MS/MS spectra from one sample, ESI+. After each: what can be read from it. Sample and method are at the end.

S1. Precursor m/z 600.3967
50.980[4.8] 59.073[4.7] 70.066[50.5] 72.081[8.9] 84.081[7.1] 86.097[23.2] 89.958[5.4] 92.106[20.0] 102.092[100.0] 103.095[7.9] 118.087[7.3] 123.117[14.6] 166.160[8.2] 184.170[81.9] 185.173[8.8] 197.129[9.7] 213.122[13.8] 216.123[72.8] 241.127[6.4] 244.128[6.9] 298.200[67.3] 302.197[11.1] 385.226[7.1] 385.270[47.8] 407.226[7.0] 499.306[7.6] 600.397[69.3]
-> Low-mass fragments fit 166.160 C11H20N+, 123.117 C9H15+, 118.087 C5H12NO2+, 102.092 C5H12NO+, 86.097 C5H12N+, 84.081 C5H10N+, 72.081 C4H10N+, 70.066 C4H8N+. No confident formula. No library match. Eluted at 526 s.

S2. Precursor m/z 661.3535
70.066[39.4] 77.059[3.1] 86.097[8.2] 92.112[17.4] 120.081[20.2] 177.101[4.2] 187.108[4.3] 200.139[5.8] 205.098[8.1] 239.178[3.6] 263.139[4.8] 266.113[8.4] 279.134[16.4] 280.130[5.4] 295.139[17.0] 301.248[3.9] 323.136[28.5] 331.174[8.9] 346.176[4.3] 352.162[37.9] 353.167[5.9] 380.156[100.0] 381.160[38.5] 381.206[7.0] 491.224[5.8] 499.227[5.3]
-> Low-mass fragments fit 120.081 C8H10N+, 86.097 C5H12N+, 70.066 C4H8N+. No confident formula. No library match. Eluted at 563 s.

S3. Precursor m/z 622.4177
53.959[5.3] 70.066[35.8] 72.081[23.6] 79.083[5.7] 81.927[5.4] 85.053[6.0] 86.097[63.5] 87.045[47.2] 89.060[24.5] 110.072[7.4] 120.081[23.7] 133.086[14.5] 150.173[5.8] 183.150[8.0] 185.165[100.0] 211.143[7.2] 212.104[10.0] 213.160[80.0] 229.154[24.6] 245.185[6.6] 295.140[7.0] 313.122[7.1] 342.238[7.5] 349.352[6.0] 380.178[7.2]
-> Low-mass fragments fit 120.081 C8H10N+, 110.072 C5H8N3+, 89.060 C4H9O2+, 87.045 C4H7O2+, 86.097 C5H12N+, 72.081 C4H10N+, 70.066 C4H8N+. Ranked ion formulas (unconfirmed): C32H56N5O7+ (91% of fragment height). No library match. Eluted at 576 s.

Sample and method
Organism or sample type: Theonella swinhoei
Mass spectrometer: Q Exactive
Preparation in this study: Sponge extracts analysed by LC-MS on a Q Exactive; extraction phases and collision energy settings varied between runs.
Sample: material: sponge tissue
Dataset: Theonella swinhoei (white chemotype)
